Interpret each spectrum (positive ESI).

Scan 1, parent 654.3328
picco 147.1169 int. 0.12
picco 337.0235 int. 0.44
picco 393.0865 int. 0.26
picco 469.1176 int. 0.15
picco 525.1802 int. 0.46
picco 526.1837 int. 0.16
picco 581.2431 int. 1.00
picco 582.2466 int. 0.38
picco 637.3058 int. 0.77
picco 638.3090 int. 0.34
[M+NH4]+ of C33H50O8P2; best candidate, uncertain: CC(C)(C)c1ccc(OP2(=O)OCC3(CO2)COP(=O)(Oc2ccc(C(C)(C)C)cc2C(C)(C)C)OC3)c(C(C)(C)C)c1. (p = 0.63). Retention 7.7 min.
Structure candidates for C33H50O8P2 [M+NH4]+, most likely first: CC(C)(C)c1ccc(OP2(=O)OCC3(CO2)COP(=O)(Oc2ccc(C(C)(C)C)cc2C(C)(C)C)OC3)c(C(C)(C)C)c1: 63% | not listed: 37%
Fragment ions: 147.1169 C11H15+ | 337.0235 C11H15O8P2+ | 393.0865 C15H23O8P2+ | 469.1176 C21H27O8P2+ | 525.1802 C25H35O8P2+ | 581.2431 C29H43O8P2+ loss of C4H11N | 637.3058 C33H51O8P2+ loss of NH3

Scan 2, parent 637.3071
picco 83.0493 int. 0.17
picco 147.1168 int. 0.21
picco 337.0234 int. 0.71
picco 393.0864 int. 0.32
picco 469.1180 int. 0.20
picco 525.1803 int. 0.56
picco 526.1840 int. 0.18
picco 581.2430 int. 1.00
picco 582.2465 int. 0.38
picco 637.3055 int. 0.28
Ion formula probably C33H51O8P2+. (p = 0.58). Retention 7.7 min.
Structure candidates for C33H50O8P2 [M+H]+, most likely first: CC(C)(C)c1ccc(OP2(=O)OCC3(CO2)COP(=O)(Oc2ccc(C(C)(C)C)cc2C(C)(C)C)OC3)c(C(C)(C)C)c1: 47% | not listed: 53%
Fragment ions: 83.0493 C5H7O+ | 147.1168 C11H15+ | 337.0234 C11H15O8P2+ | 393.0864 C15H23O8P2+ | 469.1180 C21H27O8P2+ | 525.1803 C25H35O8P2+ | 581.2430 C29H43O8P2+ loss of C4H8 | 637.3055 precursor

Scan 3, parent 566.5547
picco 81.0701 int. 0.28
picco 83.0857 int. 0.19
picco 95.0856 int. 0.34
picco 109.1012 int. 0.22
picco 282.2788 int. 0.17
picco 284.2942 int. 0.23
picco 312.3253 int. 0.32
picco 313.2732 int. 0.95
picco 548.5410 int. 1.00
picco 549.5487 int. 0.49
Likely the lipid Cer 36:1;O2 (C36H71NO3, [M+H]+). (p = 0.77). Retention 7.8 min.
Fragment ions: 81.0701 C6H9+ | 83.0857 C6H11+ | 95.0856 C7H11+ | 109.1012 C8H13+ | 282.2788 C18H36NO+ | 284.2942 C18H38NO+ | 312.3253 C20H42NO+ | 313.2732 C19H37O3+ | 548.5410 C36H70NO2+ loss of H2O

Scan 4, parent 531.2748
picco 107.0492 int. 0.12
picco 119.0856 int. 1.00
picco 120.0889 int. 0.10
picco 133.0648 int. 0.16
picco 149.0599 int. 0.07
Low-mass fragments fit 119.0856 C9H11+. Tentative formulas, best first: C21H43N2O13+, score 0.12. Retention 7.8 min.

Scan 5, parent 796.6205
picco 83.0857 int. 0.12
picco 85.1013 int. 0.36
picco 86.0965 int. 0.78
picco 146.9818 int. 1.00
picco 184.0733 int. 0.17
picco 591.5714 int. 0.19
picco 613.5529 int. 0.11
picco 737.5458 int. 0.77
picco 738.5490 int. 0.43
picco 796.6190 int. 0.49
Ion C44H88NNaO7P+, likely [M+Na]+ of C44H88NO7P; structure open. (p = 0.85). Retention 7.8 min.
Fragment ions: 83.0857 C6H11+ | 85.1013 C6H13+ | 86.0965 C5H12N+ | 146.9818 C2H5NaO4P+ | 737.5458 C41H79NaO7P+ loss of C3H9N | 796.6190 precursor

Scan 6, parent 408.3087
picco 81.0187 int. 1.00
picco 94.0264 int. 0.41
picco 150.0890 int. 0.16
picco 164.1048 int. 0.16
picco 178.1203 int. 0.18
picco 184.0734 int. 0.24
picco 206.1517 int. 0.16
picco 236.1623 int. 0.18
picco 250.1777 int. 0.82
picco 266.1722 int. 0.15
No annotation. Retention 7.8 min.

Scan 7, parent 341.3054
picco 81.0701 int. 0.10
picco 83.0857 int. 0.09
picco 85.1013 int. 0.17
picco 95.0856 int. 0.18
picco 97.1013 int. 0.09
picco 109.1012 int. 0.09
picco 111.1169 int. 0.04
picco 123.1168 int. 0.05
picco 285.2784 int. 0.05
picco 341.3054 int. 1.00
A weak lead: MG 18:0, C21H42O4, [M+H-H2O]+. (p = 0.50). Retention 7.9 min.
Fragment ions: 81.0701 C6H9+ | 83.0857 C6H11+ | 85.1013 C6H13+ | 95.0856 C7H11+ | 97.1013 C7H13+ | 109.1012 C8H13+ | 111.1169 C8H15+ | 285.2784 C18H37O2+ loss of C3H4O | 341.3054 precursor

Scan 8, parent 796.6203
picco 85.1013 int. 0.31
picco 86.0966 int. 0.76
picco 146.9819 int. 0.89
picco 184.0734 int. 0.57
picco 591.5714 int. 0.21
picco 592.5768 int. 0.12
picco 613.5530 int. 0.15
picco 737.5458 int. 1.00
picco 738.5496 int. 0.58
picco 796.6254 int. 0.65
Neutral losses: C3H9N to 737.5458. Low-mass fragments fit 86.0966 C5H12N+, 85.1013 C6H13+. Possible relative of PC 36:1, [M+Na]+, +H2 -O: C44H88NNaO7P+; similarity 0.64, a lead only. Retention 8.0 min.

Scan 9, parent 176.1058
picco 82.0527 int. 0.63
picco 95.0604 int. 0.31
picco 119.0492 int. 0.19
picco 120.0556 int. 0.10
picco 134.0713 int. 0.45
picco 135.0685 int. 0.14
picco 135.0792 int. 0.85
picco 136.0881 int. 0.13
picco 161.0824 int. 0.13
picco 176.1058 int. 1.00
Ion formula probably C11H14NO+. The call may need more than this one scan. Retention 8.0 min.

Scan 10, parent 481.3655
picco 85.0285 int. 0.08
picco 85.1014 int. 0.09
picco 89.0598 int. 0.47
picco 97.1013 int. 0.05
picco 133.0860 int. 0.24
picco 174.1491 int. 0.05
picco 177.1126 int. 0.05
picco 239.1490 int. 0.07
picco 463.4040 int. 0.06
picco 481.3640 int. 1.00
Ion formula probably C30H50NaO3+. Another ion of the same compound would help confirm this. (p = 0.66). Retention 8.0 min.
Fragment ions: 85.0285 C4H5O2+ | 85.1014 C6H13+ | 97.1013 C7H13+ | 481.3640 precursor

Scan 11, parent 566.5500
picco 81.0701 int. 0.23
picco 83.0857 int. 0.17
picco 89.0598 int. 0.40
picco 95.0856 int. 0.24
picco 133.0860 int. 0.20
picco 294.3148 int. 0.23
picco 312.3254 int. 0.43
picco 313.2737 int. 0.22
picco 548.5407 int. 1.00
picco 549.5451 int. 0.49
A weak lead: Cer 36:1;O2, C36H71NO3, [M+H]+. (p = 0.62). Retention 8.0 min.
Fragment ions: 81.0701 C6H9+ | 83.0857 C6H11+ | 95.0856 C7H11+ | 294.3148 C20H40N+ | 312.3254 C20H42NO+ | 313.2737 C19H37O3+ | 548.5407 C36H70NO2+ loss of H2O

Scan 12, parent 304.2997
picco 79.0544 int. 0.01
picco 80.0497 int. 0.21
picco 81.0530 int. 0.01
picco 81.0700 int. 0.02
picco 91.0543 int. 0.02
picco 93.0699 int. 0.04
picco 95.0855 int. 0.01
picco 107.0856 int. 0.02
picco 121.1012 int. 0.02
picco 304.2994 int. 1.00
[M]+ of C21H38N; probably Cetylpyridinium, CCCCCCCCCCCCCCCC[n+]1ccccc1 or a near isomer. (p = 0.90). Retention 8.1 min.
Structure candidates for C21H38N [M]+, most likely first: Cetylpyridinium, CCCCCCCCCCCCCCCC[n+]1ccccc1: 90% | not listed: 10%
Fragment ions: 79.0544 C6H7+ | 80.0497 C5H6N+ | 81.0700 C6H9+ | 91.0543 C7H7+ | 93.0699 C7H9+ | 95.0855 C7H11+ | 107.0856 C8H11+ | 304.2994 precursor

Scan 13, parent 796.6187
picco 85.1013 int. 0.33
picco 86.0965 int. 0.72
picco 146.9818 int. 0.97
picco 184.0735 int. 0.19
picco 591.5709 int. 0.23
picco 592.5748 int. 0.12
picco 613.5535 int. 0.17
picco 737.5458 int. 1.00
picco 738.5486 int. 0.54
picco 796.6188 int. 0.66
Ion C44H88NNaO7P+, likely [M+Na]+ of C44H88NO7P; structure open. (p = 0.85). Retention 8.1 min.
Fragment ions: 85.1013 C6H13+ | 86.0965 C5H12N+ | 146.9818 C2H5NaO4P+ | 737.5458 C41H79NaO7P+ loss of C3H9N | 796.6188 precursor

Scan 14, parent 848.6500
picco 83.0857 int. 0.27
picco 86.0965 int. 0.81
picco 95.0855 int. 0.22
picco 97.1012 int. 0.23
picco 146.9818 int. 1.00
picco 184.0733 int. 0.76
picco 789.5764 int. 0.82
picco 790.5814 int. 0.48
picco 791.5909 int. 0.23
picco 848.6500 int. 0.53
Ion formula probably C48H92NNaO7P+. (p = 0.68). Retention 8.1 min.
Fragment ions: 83.0857 C6H11+ | 86.0965 C5H12N+ | 95.0855 C7H11+ | 97.1012 C7H13+ | 146.9818 C2H5NaO4P+ | 789.5764 C45H83NaO7P+ loss of C3H9N | 790.5814 C45H84NaO7P+• | 791.5909 C45H85NaO7P+ loss of C3H7N | 848.6500 precursor

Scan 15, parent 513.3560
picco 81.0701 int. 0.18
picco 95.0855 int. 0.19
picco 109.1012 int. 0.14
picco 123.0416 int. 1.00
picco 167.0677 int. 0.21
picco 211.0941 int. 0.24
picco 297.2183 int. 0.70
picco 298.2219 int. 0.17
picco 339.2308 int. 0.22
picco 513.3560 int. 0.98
Ion formula probably C30H50NaO5+. (p = 0.65). Retention 8.1 min.
Fragment ions: 81.0701 C6H9+ | 95.0855 C7H11+ | 109.1012 C8H13+ | 123.0416 C5H8NaO2+ | 167.0677 C7H12NaO3+ | 211.0941 C9H16NaO4+ | 297.2183 C19H30NaO+ | 339.2308 C21H32NaO2+ | 513.3560 precursor

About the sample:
Listed for the study as a whole: Homo sapiens, Propionibacterium acnes
Instrument: Q Exactive
Preparation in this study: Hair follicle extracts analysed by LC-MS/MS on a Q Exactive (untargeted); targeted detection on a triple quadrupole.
Study design: Hair follicle extracts were analysed to detect propimycin, a cyclic peptide potentially produced by Propionibacterium acnes in skin pores. Untargeted LC-MS was combined with targeted analysis. Samples include patient follicle extracts, colony samples, blanks and standards.
Title: hair follicles propimycin detection
